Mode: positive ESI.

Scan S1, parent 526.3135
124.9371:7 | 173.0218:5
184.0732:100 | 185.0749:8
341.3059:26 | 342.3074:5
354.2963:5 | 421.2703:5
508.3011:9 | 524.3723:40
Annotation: A weak lead: LPS 18:0, C24H48NO9P, [M+H]+. Estimated probability 0.55. Retention time: 8.6 min.
Peak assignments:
341.3059 C21H41O3+ (loss of C3H8NO6P)
421.2703 C21H42O6P+ (loss of C3H7NO3)
508.3011 C24H47NO8P+ (loss of H2O)

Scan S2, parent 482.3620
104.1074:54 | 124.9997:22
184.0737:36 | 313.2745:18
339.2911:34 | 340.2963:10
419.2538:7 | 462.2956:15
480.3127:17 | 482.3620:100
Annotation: A weak lead: LPC O-16:0, C24H52NO6P, [M+H]+. Estimated probability 0.69. Retention time: 8.1 min.
Peak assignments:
104.1074 C5H14NO+
313.2745 C19H37O3+ (loss of C5H16NO3P)
339.2911 C21H39O3+ (loss of C3H14NO3P)
482.3620 C24H53NO6P+ (precursor)

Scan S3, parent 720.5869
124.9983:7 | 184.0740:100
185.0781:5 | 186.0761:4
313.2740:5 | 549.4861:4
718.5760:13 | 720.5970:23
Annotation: Probably PC O-32:0, C40H82NO7P, as [M+H]+. A better scan would help confirm this. Estimated probability 0.70. Retention time: 12.9 min.
Peak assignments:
313.2740 C19H37O3+
720.5970 C40H83NO7P+ (precursor)

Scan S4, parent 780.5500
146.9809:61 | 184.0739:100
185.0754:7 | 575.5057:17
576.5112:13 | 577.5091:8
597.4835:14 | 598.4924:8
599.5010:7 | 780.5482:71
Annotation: Tentative composition C42H80NNaO8P+. Estimated probability 0.62. Retention time: 9.6 min.
Peak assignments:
146.9809 C2H5NaO4P+
780.5482 C42H80NNaO8P+ (precursor)

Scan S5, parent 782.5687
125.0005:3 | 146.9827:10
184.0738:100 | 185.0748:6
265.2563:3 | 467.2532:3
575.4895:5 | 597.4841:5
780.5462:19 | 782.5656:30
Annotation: Tentative composition C44H81NO8P+. Estimated probability 0.70. Retention time: 9.4 min.
Peak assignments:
146.9827 C4H4O4P+
782.5656 C44H81NO8P+ (precursor)

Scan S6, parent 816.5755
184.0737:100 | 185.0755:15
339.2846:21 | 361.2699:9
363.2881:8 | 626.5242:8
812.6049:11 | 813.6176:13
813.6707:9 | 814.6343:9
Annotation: Probably PC 36:3;O2, C44H82NO10P, as [M+H]+. A better scan would help confirm this. Estimated probability 0.77. Retention time: 12.3 min.
Peak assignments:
363.2881 C23H39O3+
626.5242 C37H73NO4P+ (loss of C7H10O6)

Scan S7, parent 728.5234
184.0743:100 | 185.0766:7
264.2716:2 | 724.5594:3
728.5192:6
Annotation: Ion C40H75NO8P+, likely [M+H]+ of C40H74NO8P; structure open. Estimated probability 0.82. Retention time: 11.8 min.

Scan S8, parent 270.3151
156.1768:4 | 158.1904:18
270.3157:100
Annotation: Tentatively Dimethyldioctylammonium, CCCCCCCC[N+](C)(C)CCCCCCCC (C18H40N, [M]+). Estimated probability 0.61. Retention time: 7.7 min.
Ranked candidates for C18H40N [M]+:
Dimethyldioctylammonium, CCCCCCCC[N+](C)(C)CCCCCCCC 0.61
other 0.39
Peak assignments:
158.1904 C10H24N+ (loss of C8H16)
270.3157 C18H40N+ (precursor)

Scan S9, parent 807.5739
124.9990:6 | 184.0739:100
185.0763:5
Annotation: Probably PC 38:6, C46H80NO8P, as [M+H]+. The selected precursor is its M+1 isotope peak. Estimated probability 0.86. Retention time: 13.0 min.

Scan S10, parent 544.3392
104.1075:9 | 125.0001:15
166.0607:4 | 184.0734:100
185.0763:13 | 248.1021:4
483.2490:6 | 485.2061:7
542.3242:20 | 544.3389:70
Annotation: A weak lead: LPC 20:4, C28H50NO7P, [M+H]+. Estimated probability 0.50. Retention time: 7.7 min.
Peak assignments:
104.1075 C5H14NO+
544.3389 C28H51NO7P+ (precursor)

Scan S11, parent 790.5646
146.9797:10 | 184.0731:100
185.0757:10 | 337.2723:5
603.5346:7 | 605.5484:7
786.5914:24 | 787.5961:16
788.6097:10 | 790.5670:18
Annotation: Ion C42H81NO10P+, likely [M+H]+ of C42H80NO10P; structure open. Estimated probability 0.85. Retention time: 11.7 min.
Peak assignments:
337.2723 C21H37O3+
603.5346 C39H71O4+ (loss of C3H10NO6P)
790.5670 C42H81NO10P+ (precursor)

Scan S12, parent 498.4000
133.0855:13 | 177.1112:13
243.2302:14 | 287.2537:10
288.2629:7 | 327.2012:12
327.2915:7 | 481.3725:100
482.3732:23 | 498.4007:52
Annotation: Ion C25H56NO8+, likely [M+NH4]+ of C25H52O8; structure open. Estimated probability 0.89. Retention time: 8.5 min.
Ranked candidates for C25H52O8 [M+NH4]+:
CCCCCCCCCCCOCCOCCOCCOCCOCCOCCOCCO 0.50
other 0.50
Peak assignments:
133.0855 C6H13O3+
177.1112 C8H17O4+
243.2302 C15H31O2+
327.2012 C14H31O8+ (loss of C11H25N)
481.3725 C25H53O8+ (loss of NH3)
498.4007 C25H56NO8+ (precursor)

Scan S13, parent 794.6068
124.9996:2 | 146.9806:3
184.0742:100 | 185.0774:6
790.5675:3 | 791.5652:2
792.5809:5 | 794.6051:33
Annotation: Tentative composition C46H85NO7P+. Estimated probability 0.63. Retention time: 11.8 min.

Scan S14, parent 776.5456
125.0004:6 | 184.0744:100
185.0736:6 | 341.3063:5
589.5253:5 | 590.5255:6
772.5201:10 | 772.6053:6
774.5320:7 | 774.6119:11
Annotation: Tentative composition C41H79NO10P+. Retention time: 13.3 min.
Peak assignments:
341.3063 C21H41O3+
590.5255 C34H73NO4P+ (loss of C7H6O6)

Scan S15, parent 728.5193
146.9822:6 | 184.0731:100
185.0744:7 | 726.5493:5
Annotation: Tentative composition C38H76NNaO8P+. This ion alone may not settle the call. Estimated probability 0.68. Retention time: 9.3 min.
Peak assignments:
146.9822 C2H5NaO4P+

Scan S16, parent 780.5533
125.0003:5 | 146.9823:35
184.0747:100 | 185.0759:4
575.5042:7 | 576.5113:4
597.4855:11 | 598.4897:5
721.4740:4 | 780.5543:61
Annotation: Tentative composition C42H80NNaO8P+. Likely class: Glycerophospholipids. Estimated probability 0.62. Retention time: 10.7 min.
Peak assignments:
146.9823 C2H5NaO4P+
780.5543 C42H80NNaO8P+ (precursor)

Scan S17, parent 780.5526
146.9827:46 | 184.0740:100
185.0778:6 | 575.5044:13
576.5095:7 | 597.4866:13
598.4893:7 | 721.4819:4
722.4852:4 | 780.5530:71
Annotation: Tentative composition C42H80NNaO8P+. Likely class: Glycerophospholipids. Estimated probability 0.62. Retention time: 10.1 min.
Peak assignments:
598.4893 C33H70NNaO4P+ (loss of C9H10O4)
721.4819 C39H71NaO8P+ (loss of C3H9N)
780.5530 C42H80NNaO8P+ (precursor)

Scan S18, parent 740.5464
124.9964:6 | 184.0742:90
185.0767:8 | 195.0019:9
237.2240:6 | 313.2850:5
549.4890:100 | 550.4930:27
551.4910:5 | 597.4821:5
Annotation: Tentative composition C38H79NO10P+. This ion alone may not settle the call. Estimated probability 0.68. Retention time: 12.5 min.
Peak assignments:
549.4890 C35H65O4+ (loss of C3H14NO6P)
597.4821 C32H70O7P+ (loss of C6H9NO3)

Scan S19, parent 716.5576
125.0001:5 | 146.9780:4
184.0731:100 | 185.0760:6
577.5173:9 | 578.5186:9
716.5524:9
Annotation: Ion C40H79NO7P+, likely [M+H]+ of C40H78NO7P; structure open. Likely class: Glycerophospholipids. Estimated probability 0.85. Retention time: 11.9 min.
Peak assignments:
577.5173 C37H69O4+ (loss of C3H10NO3P)
716.5524 C40H79NO7P+ (precursor)

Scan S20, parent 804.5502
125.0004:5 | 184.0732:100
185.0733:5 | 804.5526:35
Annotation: Probably PC 38:7, C46H78NO8P, as [M+H]+. A better scan would help confirm this. Estimated probability 0.79. Retention time: 12.0 min.

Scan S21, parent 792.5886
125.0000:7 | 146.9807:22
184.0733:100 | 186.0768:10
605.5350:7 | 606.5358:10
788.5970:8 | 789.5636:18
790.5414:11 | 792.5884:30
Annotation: Probably PC O-38:6, C46H82NO7P, as [M+H]+. Estimated probability 0.79. Retention time: 10.6 min.

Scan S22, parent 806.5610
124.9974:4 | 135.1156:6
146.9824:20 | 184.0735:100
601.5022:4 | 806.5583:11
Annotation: Probably PC 38:7, C46H78NO8P, as [M+H]+. The selected precursor is its M+2 isotope peak. Estimated probability 0.70. Retention time: 11.9 min.

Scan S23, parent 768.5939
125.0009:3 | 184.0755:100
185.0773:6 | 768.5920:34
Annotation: A weak lead: PC O-36:4, C44H82NO7P, [M+H]+. Estimated probability 0.70. Retention time: 11.8 min.

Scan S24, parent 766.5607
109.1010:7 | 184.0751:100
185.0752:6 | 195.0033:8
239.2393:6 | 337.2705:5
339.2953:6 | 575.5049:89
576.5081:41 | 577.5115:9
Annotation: The ion is C40H81NO10P+. A better scan would help confirm this. Estimated probability 0.92. Retention time: 12.6 min.
Peak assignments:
109.1010 C8H13+
239.2393 C16H31O+
337.2705 C21H37O3+
575.5049 C37H67O4+ (loss of C3H14NO6P)

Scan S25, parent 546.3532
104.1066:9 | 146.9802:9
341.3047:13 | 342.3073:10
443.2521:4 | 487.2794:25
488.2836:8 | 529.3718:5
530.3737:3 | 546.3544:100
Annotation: A weak lead: LPC 18:0, C26H54NO7P, [M+Na]+. Estimated probability 0.53. Retention time: 8.7 min.
Peak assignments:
104.1066 C5H14NO+
341.3047 C21H41O3+
443.2521 C21H41NaO6P+ (loss of C5H13NO)
487.2794 C23H45NaO7P+ (loss of C3H9N)
546.3544 C26H54NNaO7P+ (precursor)

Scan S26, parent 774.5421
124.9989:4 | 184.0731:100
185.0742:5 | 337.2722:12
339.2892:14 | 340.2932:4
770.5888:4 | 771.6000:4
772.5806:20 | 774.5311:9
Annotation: Tentative composition C45H77NO7P+. Estimated probability 0.80. Retention time: 12.3 min.
Peak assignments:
337.2722 C21H37O3+
339.2892 C21H39O3+

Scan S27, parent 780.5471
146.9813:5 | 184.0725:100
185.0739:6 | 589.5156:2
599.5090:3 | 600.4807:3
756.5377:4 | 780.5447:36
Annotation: A weak lead: PC 36:5, C44H78NO8P, [M+H]+. A better scan would help confirm this. Estimated probability 0.52. Retention time: 13.5 min.

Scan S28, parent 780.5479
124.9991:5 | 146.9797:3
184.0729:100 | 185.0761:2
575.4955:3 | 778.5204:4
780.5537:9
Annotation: Tentative composition C44H79NO8P+. A better scan would help confirm this. Estimated probability 0.57. Retention time: 11.7 min.

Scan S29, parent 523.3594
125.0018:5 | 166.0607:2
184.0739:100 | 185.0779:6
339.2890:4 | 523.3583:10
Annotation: The ion is C26H53NO7P+. Likely class: Glycerophospholipids. The selected precursor is its M+1 isotope peak. Estimated probability 0.95. Retention time: 8.0 min.

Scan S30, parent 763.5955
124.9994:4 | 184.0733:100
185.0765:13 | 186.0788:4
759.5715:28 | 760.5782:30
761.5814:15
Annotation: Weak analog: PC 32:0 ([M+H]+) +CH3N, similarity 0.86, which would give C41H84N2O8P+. Retention time: 10.5 min.

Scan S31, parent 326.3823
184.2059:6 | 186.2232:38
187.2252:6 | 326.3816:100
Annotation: [M]+ of C22H48N; probably Didecyl-dimethylammonium, CCCCCCCCCC[N+](C)(C)CCCCCCCCCC or a near isomer. A better scan would help confirm this. Estimated probability 0.82. Retention time: 9.1 min.
Ranked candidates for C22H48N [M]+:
Didecyl-dimethylammonium, CCCCCCCCCC[N+](C)(C)CCCCCCCCCC 0.82
other 0.18
Peak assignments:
184.2059 C12H26N+ (loss of C10H22)
186.2232 C12H28N+ (loss of C10H20)
326.3816 C22H48N+ (precursor)

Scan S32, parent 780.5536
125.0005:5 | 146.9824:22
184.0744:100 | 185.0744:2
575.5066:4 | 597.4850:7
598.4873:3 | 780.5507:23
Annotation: Tentative composition C42H80NNaO8P+. Estimated probability 0.62. Retention time: 11.2 min.
Peak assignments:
146.9824 C2H5NaO4P+
780.5507 C42H80NNaO8P+ (precursor)

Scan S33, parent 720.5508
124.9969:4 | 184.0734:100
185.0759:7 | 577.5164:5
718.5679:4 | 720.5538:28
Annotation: Probably PC 31:0, C39H78NO8P, as [M+H]+. A better scan would help confirm this. Estimated probability 0.80. Retention time: 11.7 min.

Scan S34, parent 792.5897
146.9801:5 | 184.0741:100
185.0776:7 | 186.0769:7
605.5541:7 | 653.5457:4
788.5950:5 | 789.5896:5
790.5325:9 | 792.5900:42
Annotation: Ion C46H83NO7P+, likely [M+H]+ of C46H82NO7P; structure open. Likely class: Glycerophospholipids. Estimated probability 0.93. Retention time: 11.2 min.
Peak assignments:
605.5541 C39H73O4+ (loss of C7H10NO3P)
792.5900 C46H83NO7P+ (precursor)

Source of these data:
Source: Homo sapiens
Mass spectrometer: maXis
Study design: Explanted lungs from three cystic fibrosis patients were sectioned and the tissue pieces extracted for untargeted LC-MS/MS metabolomics. The aim was to map the chemical environments, including drugs and microbial metabolites, within and between lungs.
Clinical group: cystic fibrosis
Extract: ethyl acetate:methanol:water 2:2:1
Material: lung tissue
Title: Cystic Fibrosis Human lung tissue
